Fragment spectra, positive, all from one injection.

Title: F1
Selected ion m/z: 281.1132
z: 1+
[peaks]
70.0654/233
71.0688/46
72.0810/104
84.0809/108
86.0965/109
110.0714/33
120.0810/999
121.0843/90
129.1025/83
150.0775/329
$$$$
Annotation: [M+H]+ of C13H16N2O5; probably H-phe-asp-oh, NC(Cc1ccccc1)C(=O)NC(CC(=O)O)C(=O)O or a near isomer. Eluted at 0.5 min.
Fragment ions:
70.0654 C4H8N+
72.0810 C4H10N+
84.0809 C5H10N+ (C8H7NO5 lost)
86.0965 C5H12N+ (C8H5NO5 lost)
120.0810 C8H10N+ (C5H7NO5 lost)
129.1025 C6H13N2O+ (C7H4O4 lost)
Structure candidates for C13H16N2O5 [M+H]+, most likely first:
H-phe-asp-oh, NC(Cc1ccccc1)C(=O)NC(CC(=O)O)C(=O)O (0.71)
something else (0.29)

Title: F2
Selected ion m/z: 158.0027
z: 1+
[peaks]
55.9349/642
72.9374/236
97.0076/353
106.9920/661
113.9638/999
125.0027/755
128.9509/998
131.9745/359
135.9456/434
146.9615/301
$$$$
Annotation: Reads as inorganic or metal-containing ion. Eluted at 0.2 min.

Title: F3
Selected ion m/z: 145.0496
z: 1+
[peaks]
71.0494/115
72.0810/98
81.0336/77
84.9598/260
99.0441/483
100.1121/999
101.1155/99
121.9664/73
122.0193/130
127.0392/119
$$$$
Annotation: Ion formula C6H9O4+; adduct and structure open. This scan alone may not settle the call. Much of the strong signal is not assigned to this ion. Eluted at 0.1 min.

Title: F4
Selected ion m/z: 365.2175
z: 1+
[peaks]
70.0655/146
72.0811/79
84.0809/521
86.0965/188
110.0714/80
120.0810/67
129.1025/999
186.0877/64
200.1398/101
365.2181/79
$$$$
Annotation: Tentatively alanylphenylalanyllysine, CC(N)C(=O)NC(Cc1ccccc1)C(=O)NC(CCCCN)C(=O)O or a related isomer (C18H28N4O4, [M+H]+). Eluted at 0.5 min.
Fragment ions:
70.0655 C4H8N+
72.0811 C4H10N+
84.0809 C5H10N+
86.0965 C5H12N+
110.0714 C5H8N3+
120.0810 C8H10N+
129.1025 C6H13N2O+
186.0877 C7H12N3O3+ (C11H17NO lost)
200.1398 C9H18N3O2+ (C9H11NO2 lost)
365.2181 C18H29N4O4+ precursor
Structure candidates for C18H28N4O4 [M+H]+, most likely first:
Ala-Lys-Phe, CC(N)C(=O)NC(CCCCN)C(=O)NC(Cc1ccccc1)C(=O)O (0.05)
Lys-Ala-Phe, CC(NC(=O)C(N)CCCCN)C(=O)NC(Cc1ccccc1)C(=O)O (0.05)
Phe-Ala-Lys, CC(NC(=O)C(N)Cc1ccccc1)C(=O)NC(CCCCN)C(=O)O (0.04)
alanylphenylalanyllysine, CC(N)C(=O)NC(Cc1ccccc1)C(=O)NC(CCCCN)C(=O)O (0.03)
something else (0.83)

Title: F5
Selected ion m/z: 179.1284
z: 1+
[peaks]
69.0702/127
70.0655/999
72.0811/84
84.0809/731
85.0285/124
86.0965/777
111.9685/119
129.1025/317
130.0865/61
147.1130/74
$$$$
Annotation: Small ions: 147.1130 C6H15N2O2+, 86.0965 C5H12N+, 84.0809 C5H10N+, 72.0811 C4H10N+, 70.0655 C4H8N+. Often a marker: 86.0965 (leucine or isoleucine immonium), 84.0809 (lysine or pipecolate immonium), 70.0655 (proline immonium); isomers are possible. Tentative formulas, best first: C9H15N4+ (score 0.22, explains 55%). Eluted at 0.4 min.

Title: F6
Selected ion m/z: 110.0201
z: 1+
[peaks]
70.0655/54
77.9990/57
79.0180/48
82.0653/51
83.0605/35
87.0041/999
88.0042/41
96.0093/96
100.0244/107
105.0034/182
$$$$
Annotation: Reads as magnesium adduct ion (MgC2H4N3O+). Eluted at 0.2 min.

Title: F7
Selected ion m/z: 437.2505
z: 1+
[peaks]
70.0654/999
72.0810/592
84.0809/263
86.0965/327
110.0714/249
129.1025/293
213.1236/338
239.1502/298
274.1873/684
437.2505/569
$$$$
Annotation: Tentatively Val-Arg-Tyr, CC(C)C(N)C(=O)NC(CCCN=C(N)N)C(=O)NC(Cc1ccc(O)cc1)C(=O)O or a related isomer (C20H32N6O5, [M+H]+). Eluted at 0.6 min.
Fragment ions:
70.0654 C4H8N+
72.0810 C4H10N+
84.0809 C5H10N+
86.0965 C5H12N+
110.0714 C5H8N3+
129.1025 C6H13N2O+
213.1236 C10H17N2O3+
239.1502 C11H19N4O2+ (C9H14N2O3 lost)
274.1873 C11H24N5O3+ (C9H9NO2 lost)
437.2505 C20H33N6O5+ precursor
Structure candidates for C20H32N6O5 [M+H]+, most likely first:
Val-Arg-Tyr, CC(C)C(N)C(=O)NC(CCCN=C(N)N)C(=O)NC(Cc1ccc(O)cc1)C(=O)O (0.38)
something else (0.62)

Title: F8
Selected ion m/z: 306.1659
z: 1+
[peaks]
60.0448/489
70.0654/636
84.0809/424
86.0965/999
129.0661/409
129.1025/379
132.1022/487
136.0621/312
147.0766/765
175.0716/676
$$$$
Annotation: Tentatively Ser-Ser-Ile, CCC(C)C(NC(=O)C(CO)NC(=O)C(N)CO)C(=O)O or a related isomer (C12H23N3O6, [M+H]+). Likely class: Polypeptides. Eluted at 0.6 min.
Fragment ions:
60.0448 C2H6NO+
70.0654 C4H8N+
84.0809 C5H10N+
86.0965 C5H12N+
129.0661 C5H9N2O2+ (C7H15NO4 lost)
129.1025 C6H13N2O+ (C6H11NO5 lost)
132.1022 C6H14NO2+ (C6H10N2O4 lost)
147.0766 C5H11N2O3+ (C7H13NO3 lost)
175.0716 C6H11N2O4+ (C6H13NO2 lost)
Structure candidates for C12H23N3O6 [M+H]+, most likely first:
Ser-Ser-Leu, CC(C)CC(NC(=O)C(CO)NC(=O)C(N)CO)C(=O)O (0.30)
Ser-Ser-Ile, CCC(C)C(NC(=O)C(CO)NC(=O)C(N)CO)C(=O)O (0.17)
something else (0.53)

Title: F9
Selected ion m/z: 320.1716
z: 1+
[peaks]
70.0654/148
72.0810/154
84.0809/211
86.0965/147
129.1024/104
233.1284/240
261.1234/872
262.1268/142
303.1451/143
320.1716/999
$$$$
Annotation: [M+H]+ of C15H21N5O3; probably N=C(N)NCCCC1NC(=O)C(Cc2ccc(O)cc2)NC1=O or a near isomer. Eluted at 0.4 min.
Fragment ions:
70.0654 C4H8N+
72.0810 C4H10N+
84.0809 C5H10N+
86.0965 C5H12N+
129.1024 C6H13N2O+ (C9H9N3O2 lost)
233.1284 C13H17N2O2+ (C2H5N3O lost)
261.1234 C14H17N2O3+ (CH5N3 lost)
303.1451 C15H19N4O3+ (NH3 lost)
320.1716 C15H22N5O3+ precursor
Structure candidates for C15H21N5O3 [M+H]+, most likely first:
N=C(N)NCCCC1NC(=O)C(Cc2ccc(O)cc2)NC1=O (0.70)
something else (0.30)

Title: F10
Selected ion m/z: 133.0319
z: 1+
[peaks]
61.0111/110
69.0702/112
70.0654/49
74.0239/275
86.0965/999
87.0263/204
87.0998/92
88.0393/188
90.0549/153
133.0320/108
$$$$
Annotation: Precursor loses CH2O2 to 87.0263. Small ions: 69.0702 C5H9+. Eluted at 0.3 min.

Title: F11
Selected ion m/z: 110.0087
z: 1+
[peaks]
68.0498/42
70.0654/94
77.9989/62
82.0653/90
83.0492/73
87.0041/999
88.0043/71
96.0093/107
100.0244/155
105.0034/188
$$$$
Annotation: Reads as magnesium adduct ion (MgC3H4NO2+). Eluted at 0.1 min.

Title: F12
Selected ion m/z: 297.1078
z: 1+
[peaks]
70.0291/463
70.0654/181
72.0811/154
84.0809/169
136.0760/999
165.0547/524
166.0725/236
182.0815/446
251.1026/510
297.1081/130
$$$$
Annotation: [M+H]+ of C13H16N2O6; best candidate, uncertain: NC(CC(=O)NC(Cc1ccc(O)cc1)C(=O)O)C(=O)O. Eluted at 0.5 min.
Fragment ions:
70.0291 C3H4NO+
70.0654 C4H8N+
72.0811 C4H10N+
84.0809 C5H10N+
136.0760 C8H10NO+ (C5H7NO5 lost)
165.0547 C9H9O3+ (C4H8N2O3 lost)
182.0815 C9H12NO3+ (C4H5NO3 lost)
251.1026 C12H15N2O4+ (CH2O2 lost)
297.1081 C13H17N2O6+ precursor
Structure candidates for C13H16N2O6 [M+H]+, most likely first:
NC(CC(=O)NC(Cc1ccc(O)cc1)C(=O)O)C(=O)O (0.61)
Aspartyltyrosine, NC(CC(=O)O)C(=O)NC(Cc1ccc(O)cc1)C(=O)O (0.09)
something else (0.30)

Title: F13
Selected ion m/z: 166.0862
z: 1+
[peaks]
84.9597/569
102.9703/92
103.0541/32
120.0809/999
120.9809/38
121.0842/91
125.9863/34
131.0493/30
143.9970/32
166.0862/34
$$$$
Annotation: [M+H]+ of C9H11NO2; best candidate, uncertain: Phenylalanine, NC(Cc1ccccc1)C(=O)O. Eluted at 0.1 min.
Fragment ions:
120.0809 C8H10N+ (CH2O2 lost)
166.0862 C9H12NO2+ precursor
Structure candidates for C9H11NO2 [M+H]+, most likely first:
Phenylalanine, NC(Cc1ccccc1)C(=O)O (0.50)
something else (0.50)

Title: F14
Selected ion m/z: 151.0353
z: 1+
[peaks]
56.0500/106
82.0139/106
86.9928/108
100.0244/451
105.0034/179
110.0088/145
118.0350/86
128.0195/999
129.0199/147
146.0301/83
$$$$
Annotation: Reads as magnesium adduct ion (MgC5H7N2O2+). Eluted at 0.1 min.

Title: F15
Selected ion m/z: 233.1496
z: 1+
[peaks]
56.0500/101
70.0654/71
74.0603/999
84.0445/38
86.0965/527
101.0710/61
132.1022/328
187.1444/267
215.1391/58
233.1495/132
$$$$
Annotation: C10H21N2O4+; most likely C10H20N2O4 as [M+H]+. No structure assigned. Eluted at 0.5 min.
Fragment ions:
56.0500 C3H6N+ (C7H15NO4 lost)
70.0654 C4H8N+ (C6H13NO4 lost)
74.0603 C3H8NO+ (C7H13NO3 lost)
86.0965 C5H12N+ (C5H9NO4 lost)
101.0710 C4H9N2O+ (C6H12O3 lost)
132.1022 C6H14NO2+ (C4H7NO2 lost)
187.1444 C9H19N2O2+ (CH2O2 lost)
215.1391 C10H19N2O3+ (H2O lost)
233.1495 C10H21N2O4+ precursor
Structure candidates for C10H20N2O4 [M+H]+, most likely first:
Threonylleucine, CC(C)CC(NC(=O)C(N)C(C)O)C(=O)O (0.30)
Thr-Ile, CCC(C)C(NC(=O)C(N)C(C)O)C(=O)O (0.10)
something else (0.60)

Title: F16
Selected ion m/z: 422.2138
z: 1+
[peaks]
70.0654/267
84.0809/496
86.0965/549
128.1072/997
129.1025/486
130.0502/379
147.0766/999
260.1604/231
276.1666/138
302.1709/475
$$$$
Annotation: C17H32N3O9+; most likely C17H31N3O9 as [M+H]+. No structure assigned. Eluted at 0.6 min.
Fragment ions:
70.0654 C4H8N+
84.0809 C5H10N+
86.0965 C5H12N+
128.1072 C7H14NO+
129.1025 C6H13N2O+
130.0502 C5H8NO3+
147.0766 C5H11N2O3+
260.1604 C11H22N3O4+ (C6H10O5 lost)
302.1709 C13H24N3O5+ (C4H8O4 lost)

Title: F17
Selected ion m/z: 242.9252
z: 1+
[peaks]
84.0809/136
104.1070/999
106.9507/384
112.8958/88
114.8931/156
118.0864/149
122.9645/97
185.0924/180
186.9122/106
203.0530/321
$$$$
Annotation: Reads as inorganic or metal-containing ion. This scan alone may not settle the call. Eluted at 0.2 min.

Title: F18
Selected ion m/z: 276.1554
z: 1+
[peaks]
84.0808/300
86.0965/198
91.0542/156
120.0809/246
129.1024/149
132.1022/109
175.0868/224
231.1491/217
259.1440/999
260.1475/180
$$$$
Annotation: C11H22N3O5+; most likely C11H21N3O5 as [M+H]+. No structure assigned. Eluted at 0.6 min.

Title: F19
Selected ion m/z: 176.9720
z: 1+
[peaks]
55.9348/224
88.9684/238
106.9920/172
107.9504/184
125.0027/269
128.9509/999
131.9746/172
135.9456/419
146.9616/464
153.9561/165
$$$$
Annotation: Reads as inorganic or metal-containing ion. Eluted at 0.1 min.

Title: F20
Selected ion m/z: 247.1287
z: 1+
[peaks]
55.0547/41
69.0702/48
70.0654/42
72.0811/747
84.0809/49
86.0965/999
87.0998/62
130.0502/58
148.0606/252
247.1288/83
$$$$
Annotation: [M+H]+ of C10H18N2O5; probably Val-Glu, CC(C)C(N)C(=O)NC(CCC(=O)O)C(=O)O or a near isomer. Eluted at 0.3 min.
Fragment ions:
55.0547 C4H7+ (C6H12N2O5 lost)
69.0702 C5H9+ (C5H10N2O5 lost)
70.0654 C4H8N+ (C6H11NO5 lost)
72.0811 C4H10N+ (C6H9NO5 lost)
84.0809 C5H10N+ (C5H9NO5 lost)
86.0965 C5H12N+ (C5H7NO5 lost)
130.0502 C5H8NO3+ (C5H11NO2 lost)
148.0606 C5H10NO4+ (C5H9NO lost)
247.1288 C10H19N2O5+ precursor
Structure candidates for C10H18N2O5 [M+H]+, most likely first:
Val-Glu, CC(C)C(N)C(=O)NC(CCC(=O)O)C(=O)O (0.73)
something else (0.27)

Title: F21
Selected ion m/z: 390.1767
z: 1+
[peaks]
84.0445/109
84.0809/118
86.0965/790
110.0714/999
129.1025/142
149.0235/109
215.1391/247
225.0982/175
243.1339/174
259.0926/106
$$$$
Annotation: Tentatively NC(Cc1cnc[nH]1)C(=O)NC(CO)C(=O)NC(Cc1ccccc1)C(=O)O or a related isomer (C18H23N5O5, [M+H]+). Eluted at 0.5 min.
Fragment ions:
84.0445 C4H6NO+
84.0809 C5H10N+
86.0965 C5H12N+
110.0714 C5H8N3+
129.1025 C6H13N2O+
149.0235 C8H5O3+
215.1391 C10H19N2O3+ (C8H5N3O2 lost)
225.0982 C9H13N4O3+ (C9H11NO2 lost)
243.1339 C11H19N2O4+ (C7H5N3O lost)
259.0926 C8H13N5O5+•
Structure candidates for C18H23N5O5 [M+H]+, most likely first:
NC(Cc1cnc[nH]1)C(=O)NC(CO)C(=O)NC(Cc1ccccc1)C(=O)O (0.63)
something else (0.37)

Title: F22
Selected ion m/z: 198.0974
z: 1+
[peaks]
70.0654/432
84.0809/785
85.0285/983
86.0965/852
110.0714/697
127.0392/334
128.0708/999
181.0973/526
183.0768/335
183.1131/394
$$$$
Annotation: Best ion formula, uncertain: C6H16NO6+. This scan alone may not settle the call. Eluted at 0.3 min.
Fragment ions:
70.0654 C4H8N+ (C2H8O6 lost)
84.0809 C5H10N+ (CH6O6 lost)
85.0285 C4H5O2+ (C2H11NO4 lost)
86.0965 C5H12N+ (CH4O6 lost)
127.0392 C6H7O3+ (H9NO3 lost)

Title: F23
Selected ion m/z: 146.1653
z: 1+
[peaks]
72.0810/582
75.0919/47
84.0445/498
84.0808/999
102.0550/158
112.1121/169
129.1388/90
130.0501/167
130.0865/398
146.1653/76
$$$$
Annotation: Ion formula C7H20N3+; adduct and structure open. Much of the strong signal is not assigned to this ion. Eluted at 0.2 min.

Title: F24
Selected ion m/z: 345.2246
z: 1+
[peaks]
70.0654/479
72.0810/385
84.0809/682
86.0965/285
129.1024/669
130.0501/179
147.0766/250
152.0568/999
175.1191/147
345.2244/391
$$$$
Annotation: C14H29N6O4+; most likely C14H28N6O4 as [M+H]+. No structure assigned. This scan alone may not settle the call. Eluted at 0.3 min.
Fragment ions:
70.0654 C4H8N+
72.0810 C4H10N+
84.0809 C5H10N+
86.0965 C5H12N+
129.1024 C6H13N2O+
130.0501 C5H8NO3+
147.0766 C5H11N2O3+ (C9H18N4O lost)
152.0568 C5H6N5O+ (C9H23NO3 lost)
175.1191 C6H15N4O2+ (C8H14N2O2 lost)
345.2244 C14H29N6O4+ precursor

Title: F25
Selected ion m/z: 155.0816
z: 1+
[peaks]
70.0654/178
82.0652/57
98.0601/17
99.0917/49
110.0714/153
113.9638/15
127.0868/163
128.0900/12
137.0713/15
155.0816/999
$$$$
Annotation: [M+H]+ of C7H10N2O2; probably Cyclo-prolylglycine, O=C1NCC(=O)N2CCCC12 or a near isomer. Eluted at 0.4 min.
Fragment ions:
70.0654 C4H8N+ (C3H3NO2 lost)
82.0652 C5H8N+ (C2H3NO2 lost)
98.0601 C5H8NO+ (C2H3NO lost)
99.0917 C5H11N2+ (C2O2 lost)
127.0868 C6H11N2O+ (CO lost)
137.0713 C7H9N2O+ (H2O lost)
155.0816 C7H11N2O2+ precursor
Structure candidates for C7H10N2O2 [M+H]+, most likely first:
Cyclo-prolylglycine, O=C1NCC(=O)N2CCCC12 (0.86)
something else (0.14)

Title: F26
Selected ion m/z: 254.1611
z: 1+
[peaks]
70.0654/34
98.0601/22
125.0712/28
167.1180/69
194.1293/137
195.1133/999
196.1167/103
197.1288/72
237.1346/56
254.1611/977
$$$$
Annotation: Tentatively Verpacamide A, NC(N)=NCCCC1NC(=O)C2CCCN2C1=O or a related isomer (C11H19N5O2, [M+H]+). Eluted at 0.4 min.
Fragment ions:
167.1180 C9H15N2O+ (C2H5N3O lost)
194.1293 C10H16N3O+ (CH4N2O lost)
195.1133 C10H15N2O2+ (CH5N3 lost)
197.1288 C10H17N2O2+ (CH3N3 lost)
237.1346 C11H17N4O2+ (NH3 lost)
254.1611 C11H20N5O2+ precursor
Structure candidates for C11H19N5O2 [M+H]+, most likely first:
Verpacamide A, NC(N)=NCCCC1NC(=O)C2CCCN2C1=O (0.60)
something else (0.40)

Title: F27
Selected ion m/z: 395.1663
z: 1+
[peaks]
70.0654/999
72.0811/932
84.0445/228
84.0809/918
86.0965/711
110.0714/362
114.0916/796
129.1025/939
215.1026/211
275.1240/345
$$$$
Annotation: Best ion formula, uncertain: C15H27N2O10+. Eluted at 0.4 min.
Fragment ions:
70.0654 C4H8N+
72.0811 C4H10N+
84.0445 C4H6NO+
84.0809 C5H10N+
86.0965 C5H12N+
114.0916 C6H12NO+
129.1025 C6H13N2O+
215.1026 C9H15N2O4+ (C6H12O6 lost)
275.1240 C11H19N2O6+ (C4H8O4 lost)
Structure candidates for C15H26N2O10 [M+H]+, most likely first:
CC(C)C(NCC1(O)OCC(O)C(O)C1O)C(=O)NC(CC(=O)O)C(=O)O (0.20)
CC(C)C(NC(=O)C(N)CC(=O)OC1OC(CO)C(O)C(O)C1O)C(=O)O (in silico) (0.04)
something else (0.76)

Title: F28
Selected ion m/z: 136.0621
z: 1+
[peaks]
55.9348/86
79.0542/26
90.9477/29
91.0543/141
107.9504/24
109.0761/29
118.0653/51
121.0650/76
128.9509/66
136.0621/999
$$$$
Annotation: Best ion formula, uncertain: C5H6N5+. Eluted at 0.1 min.

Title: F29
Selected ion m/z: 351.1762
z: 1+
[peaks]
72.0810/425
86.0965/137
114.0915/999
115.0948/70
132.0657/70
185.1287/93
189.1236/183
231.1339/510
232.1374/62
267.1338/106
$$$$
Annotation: C14H27N2O8+; most likely C14H26N2O8 as [M+H]+. No structure assigned. Eluted at 0.5 min.
Fragment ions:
72.0810 C4H10N+
86.0965 C5H12N+
114.0915 C6H12NO+
132.0657 C5H10NO3+
185.1287 C9H17N2O2+ (C5H10O6 lost)
189.1236 C8H17N2O3+ (C6H10O5 lost)
231.1339 C10H19N2O4+ (C4H8O4 lost)
267.1338 C13H19N2O4+ (CH8O4 lost)
Structure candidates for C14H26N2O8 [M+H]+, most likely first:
CC(NC(=O)C(NC1OC(CO)C(O)C(O)C1O)C(C)C)C(=O)O (in silico) (0.10)
something else (0.90)

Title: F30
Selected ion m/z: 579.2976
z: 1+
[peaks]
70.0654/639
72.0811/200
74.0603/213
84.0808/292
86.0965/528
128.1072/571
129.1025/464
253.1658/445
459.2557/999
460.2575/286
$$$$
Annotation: Small ions: 129.1025 C6H13N2O+, 128.1072 C7H14NO+, 86.0965 C5H12N+, 84.0808 C5H10N+, 74.0603 C3H8NO+, 72.0811 C4H10N+, 70.0654 C4H8N+. Often a marker: 86.0965 (leucine or isoleucine immonium), 84.0808 (lysine or pipecolate immonium), 70.0654 (proline immonium); isomers are possible. Eluted at 0.7 min.

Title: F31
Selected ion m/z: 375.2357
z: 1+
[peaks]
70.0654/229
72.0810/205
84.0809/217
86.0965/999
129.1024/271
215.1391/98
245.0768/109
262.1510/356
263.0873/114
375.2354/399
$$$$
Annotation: Small ions: 129.1024 C6H13N2O+, 86.0965 C5H12N+, 84.0809 C5H10N+, 72.0810 C4H10N+, 70.0654 C4H8N+. Often a marker: 86.0965 (leucine or isoleucine immonium), 84.0809 (lysine or pipecolate immonium), 70.0654 (proline immonium); isomers are possible. Tentative formulas, best first: C15H31N6O5+ (score 0.43, explains 96%). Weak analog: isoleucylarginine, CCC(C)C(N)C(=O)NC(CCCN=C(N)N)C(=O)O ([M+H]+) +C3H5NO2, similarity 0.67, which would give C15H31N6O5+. Eluted at 0.4 min.

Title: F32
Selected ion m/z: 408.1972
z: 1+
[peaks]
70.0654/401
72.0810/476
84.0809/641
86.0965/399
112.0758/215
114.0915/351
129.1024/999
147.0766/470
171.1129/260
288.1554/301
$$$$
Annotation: Best ion formula, uncertain: C16H30N3O9+. This scan alone may not settle the call. Eluted at 0.4 min.
Fragment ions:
70.0654 C4H8N+
72.0810 C4H10N+
84.0809 C5H10N+
86.0965 C5H12N+
112.0758 C6H10NO+
114.0915 C6H12NO+
129.1024 C6H13N2O+
147.0766 C5H11N2O3+
171.1129 C8H15N2O2+
288.1554 C12H22N3O5+ (C4H8O4 lost)

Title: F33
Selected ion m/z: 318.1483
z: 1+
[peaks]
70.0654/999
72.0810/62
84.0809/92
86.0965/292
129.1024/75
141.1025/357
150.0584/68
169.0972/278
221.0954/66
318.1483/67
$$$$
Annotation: Tentatively Pro-Ala-Met, CSCCC(NC(=O)C(C)NC(=O)C1CCCN1)C(=O)O or a related isomer (C13H23N3O4S, [M+H]+). Eluted at 0.6 min.
Fragment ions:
70.0654 C4H8N+
72.0810 C4H10N+
84.0809 C5H10N+
86.0965 C5H12N+
129.1024 C6H13N2O+ (C7H11NO3S lost)
141.1025 C7H13N2O+ (C6H11NO3S lost)
150.0584 C5H12NO2S+ (C8H12N2O2 lost)
169.0972 C8H13N2O2+ (C5H11NO2S lost)
221.0954 C8H17N2O3S+ (C5H7NO lost)
318.1483 C13H24N3O4S+ precursor
Structure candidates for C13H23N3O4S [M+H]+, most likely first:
Pro-Ala-Met, CSCCC(NC(=O)C(C)NC(=O)C1CCCN1)C(=O)O (0.54)
something else (0.46)

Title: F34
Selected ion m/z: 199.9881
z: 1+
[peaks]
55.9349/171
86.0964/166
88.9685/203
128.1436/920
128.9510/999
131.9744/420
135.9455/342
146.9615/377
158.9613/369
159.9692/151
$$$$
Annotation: Reads as inorganic or metal-containing ion. Eluted at 0.1 min.

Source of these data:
Organism or sample type: Neisseria mucosa
Acquired on: Q Exactive
Preparation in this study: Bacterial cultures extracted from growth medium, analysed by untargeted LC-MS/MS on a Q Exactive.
Time: 72 h
Strain: G000186165 | Neisseria mucosa C102
Material: bacterial culture
Treatment: bile acids added
Project: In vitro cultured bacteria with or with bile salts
